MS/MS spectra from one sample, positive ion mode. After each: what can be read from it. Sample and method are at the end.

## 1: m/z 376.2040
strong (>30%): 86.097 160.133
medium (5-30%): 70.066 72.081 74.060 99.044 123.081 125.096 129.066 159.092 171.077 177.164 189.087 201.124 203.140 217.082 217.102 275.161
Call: Fragments with one fitting formula: 159.092 C10H11N2+, 129.066 C5H9N2O2+, 86.097 C5H12N+, 74.060 C3H8NO+, 72.081 C4H10N+, 70.066 C4H8N+. Possible markers: 86.097 (leucine or isoleucine immonium). Retention time: 2.4 min.

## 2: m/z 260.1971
strong (>30%): 84.081 [C5H10N+] 129.102 [C6H13N2O+]
medium (5-30%): 72.081 [C4H10N+] 86.097 [C5H12N+] 95.049 [C6H7O+] 98.975 99.044 [C5H7O2+] 116.986 134.996 147.113 [C6H15N2O2+] 153.091 [C9H13O2+] 173.129 [C8H17N2O2+ loss of C4H9NO] 203.059 207.102 215.059 233.069 243.171 [C12H23N2O3+ loss of NH3] 260.198 [C12H26N3O3+ (precursor)]
Call: [M+H]+ of C12H25N3O3; a weak lead is H-Lys-Leu-OH, CC(C)CC(NC(=O)C(N)CCCCN)C(=O)O or something close to it. Likely class: Carboxylic acids and derivatives. A better scan would help confirm this. Confidence 0.54. Retention time: 1.3 min.
Ranked candidates for C12H25N3O3 [M+H]+: H-Lys-Leu-OH, CC(C)CC(NC(=O)C(N)CCCCN)C(=O)O: 0.54; Lysyl-Isoleucine, CCC(C)C(NC(=O)C(N)CCCCN)C(=O)O: 0.04; other: 0.42

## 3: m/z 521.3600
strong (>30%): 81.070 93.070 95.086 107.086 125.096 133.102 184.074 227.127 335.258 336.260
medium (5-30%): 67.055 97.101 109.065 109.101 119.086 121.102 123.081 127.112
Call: Tentative formulas, best first: C29H49N2O6+ 0.14. Fragments with one fitting formula: 119.086 C9H11+, 109.101 C8H13+, 109.065 C7H9O+, 107.086 C8H11+, 97.101 C7H13+, 95.086 C7H11+, 93.070 C7H9+, 81.070 C6H9+, 67.055 C5H7+. Retention time: 4.1 min.

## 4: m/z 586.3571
strong (>30%): 72.081 [C4H10N+] 86.097 [C5H12N+] 87.055 [C3H7N2O+] 132.077 [C4H10N3O2+] 185.165 [C10H21N2O+] 213.160 [C11H21N2O2+] 226.083 242.150 [C11H20N3O3+] 243.109
medium (5-30%): 70.065 [C4H8N+] 101.071 [C4H9N2O+] 209.056 243.134 260.160 [C11H22N3O4+] 327.203 339.167 [C15H23N4O5+] 357.177 [C15H25N4O6+] 374.204 [C15H28N5O6+]
Call: [M+H]+ of C26H47N7O8; a weak lead is CC(C)CC(N)C(=O)NC(CC(C)C)C(=O)NC(C(=O)NC(CCC(N)=O)C(=O)NC(CC(N)=O)C(=O)O)C(C)C or something close to it. Likely class: Carboxylic acids and derivatives. Confidence 0.51. Retention time: 2.2 min.

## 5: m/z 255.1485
strong (>30%): 134.060 [C8H8NO+] 148.076 [C9H10NO+] 255.149 [C16H19N2O+ (precursor)]
medium (5-30%): 57.070 [C4H9+] 67.055 [C5H7+] 69.070 [C5H9+] 71.086 [C5H11+] 81.070 [C6H9+] 83.086 [C6H11+] 93.070 [C7H9+] 95.086 [C7H11+] 107.086 [C8H11+] 109.101 [C8H13+] 121.101 127.112 [C8H15O+] 135.117 [C10H15+] 237.185 240.126 [C15H16N2O+•]
Call: Ion formula probably C16H19N2O+. The call may need more than this one scan. Confidence 0.67. Retention time: 4.4 min.

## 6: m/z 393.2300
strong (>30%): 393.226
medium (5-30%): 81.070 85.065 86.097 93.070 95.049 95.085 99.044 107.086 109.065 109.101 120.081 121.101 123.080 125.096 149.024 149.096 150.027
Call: Fragments with one fitting formula: 120.081 C8H10N+, 109.101 C8H13+, 107.086 C8H11+, 95.085 C7H11+, 93.070 C7H9+, 86.097 C5H12N+, 81.070 C6H9+. Possible markers: 120.081 (phenylalanine immonium), 86.097 (leucine or isoleucine immonium). Retention time: 3.0 min.

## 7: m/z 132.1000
strong (>30%): 86.097 [C5H12N+ loss of CH2O2]
medium (5-30%): 56.965 72.938 79.018 88.004 88.023 90.948 97.029 99.003 105.070 113.964 122.019
weak (<5%): 60.045 69.070 [C5H9+ loss of CH5NO2] 89.002 91.054 97.010 132.102 [C6H14NO2+ (precursor)]
Call: Ion C6H14NO2+, likely [M+H]+ of C6H13NO2; structure open. Confidence 0.82. Retention time: 1.8 min.
Ranked candidates for C6H13NO2 [M+H]+: Leucine, CC(C)CC(N)C(=O)O: 0.15; Isoleucine, CCC(C)C(N)C(=O)O: 0.06; other: 0.79

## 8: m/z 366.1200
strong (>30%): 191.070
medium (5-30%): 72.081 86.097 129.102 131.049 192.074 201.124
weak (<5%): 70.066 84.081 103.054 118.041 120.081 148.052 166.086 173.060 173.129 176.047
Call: Fragments with one fitting formula: 86.097 C5H12N+, 72.081 C4H10N+. Retention time: 2.2 min.

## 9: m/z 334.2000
strong (>30%): 74.060 [C3H8NO+] 86.097 [C5H12N+] 130.086 [C6H12NO2+] 157.097 [C7H13N2O2+] 175.108 [C7H15N2O3+] 203.103 [C8H15N2O4+]
medium (5-30%): 70.066 [C4H8N+] 72.081 [C4H10N+] 84.045 [C4H6NO+] 112.076 [C6H10NO+] 127.039 [C6H7O3+] 132.102 [C6H14NO2+] 148.097 [C6H14NO3+] 159.078 159.092 [C10H11N2+] 185.093 [C8H13N2O3+] 233.150 [C10H21N2O4+] 272.160 [C12H22N3O4+ loss of C2H6O2]
Call: [M+H]+ of C14H27N3O6; a weak lead is Thr-Thr-Leu, CC(C)CC(NC(=O)C(NC(=O)C(N)C(C)O)C(C)O)C(=O)O or something close to it. Confidence 0.51. Retention time: 1.2 min.
Ranked candidates for C14H27N3O6 [M+H]+: Thr-Thr-Leu, CC(C)CC(NC(=O)C(NC(=O)C(N)C(C)O)C(C)O)C(=O)O: 0.15; Thr-Thr-Ile, CCC(C)C(NC(=O)C(NC(=O)C(N)C(C)O)C(C)O)C(=O)O: 0.11; other: 0.74

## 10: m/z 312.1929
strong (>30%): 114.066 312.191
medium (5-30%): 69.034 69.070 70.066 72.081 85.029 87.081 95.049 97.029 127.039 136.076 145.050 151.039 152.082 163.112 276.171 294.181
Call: Precursor loses 2 H2O to 276.171. Fragments with one fitting formula: 136.076 C8H10NO+, 85.029 C4H5O2+, 72.081 C4H10N+, 70.066 C4H8N+, 69.070 C5H9+, 69.034 C4H5O+. Retention time: 1.6 min.

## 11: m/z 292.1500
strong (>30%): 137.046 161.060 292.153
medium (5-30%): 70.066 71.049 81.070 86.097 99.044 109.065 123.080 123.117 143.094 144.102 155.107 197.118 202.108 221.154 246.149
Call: Fragments with one fitting formula: 86.097 C5H12N+, 81.070 C6H9+, 70.066 C4H8N+. Possible markers: 86.097 (leucine or isoleucine immonium). Retention time: 2.7 min.

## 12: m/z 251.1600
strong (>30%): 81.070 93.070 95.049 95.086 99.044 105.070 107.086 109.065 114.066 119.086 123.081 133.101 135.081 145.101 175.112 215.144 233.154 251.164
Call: Fragments with one fitting formula: 95.086 C7H11+. Retention time: 2.8 min.

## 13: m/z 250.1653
strong (>30%): 70.065 [C4H8N+] 84.081 [C5H10N+] 86.097 [C5H12N+] 99.044 [C5H7O2+] 111.081 [C7H11O+] 129.102 197.117 [C11H17O3+ loss of 2 H2O + NH3] 232.928
medium (5-30%): 72.081 [C4H10N+] 81.070 [C6H9+] 84.960 95.085 [C7H11+] 123.080 137.046 138.053 141.102 154.084 221.078
Call: Ion formula probably C11H24NO5+. This ion alone may not settle the call. Confidence 0.85. Retention time: 1.2 min.

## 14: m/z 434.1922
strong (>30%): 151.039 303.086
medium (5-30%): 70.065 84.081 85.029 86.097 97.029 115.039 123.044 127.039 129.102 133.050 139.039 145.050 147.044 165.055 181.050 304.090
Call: Tentative formulas, best first: C21H28N3O7+ 0.41. Fragments with one fitting formula: 115.039 C5H7O3+, 86.097 C5H12N+, 85.029 C4H5O2+, 84.081 C5H10N+, 70.065 C4H8N+. Possible markers: 86.097 (leucine or isoleucine immonium), 70.065 (proline immonium). Retention time: 2.1 min.

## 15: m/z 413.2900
strong (>30%): 85.065 [C5H9O+] 99.044 [C5H7O2+] 107.086 [C8H11+] 125.096 127.112 [C8H15O+]
medium (5-30%): 71.050 [C4H7O+] 93.070 [C7H9+] 95.086 [C7H11+] 99.081 [C6H11O+] 109.065 [C7H9O+] 121.101 123.081 149.097 [C10H13O+] 155.107 [C9H15O2+] 189.127 [C13H17O+] 267.091 285.100 359.260 [C23H35O3+ loss of 3 H2O]
Call: Ion formula probably C23H41O6+. Confidence 0.64. Retention time: 3.0 min.

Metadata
Sample origin: Homo sapiens
MS platform: Q Exactive
Clinical group: healthy
Extract: ethanol-water (9:1)
Material: vagina
Method: C18 positive ESI, Q Exactive
Data set: Amerindians UrbanizationGradient
Tags: feces, urine, skin, urban
Repository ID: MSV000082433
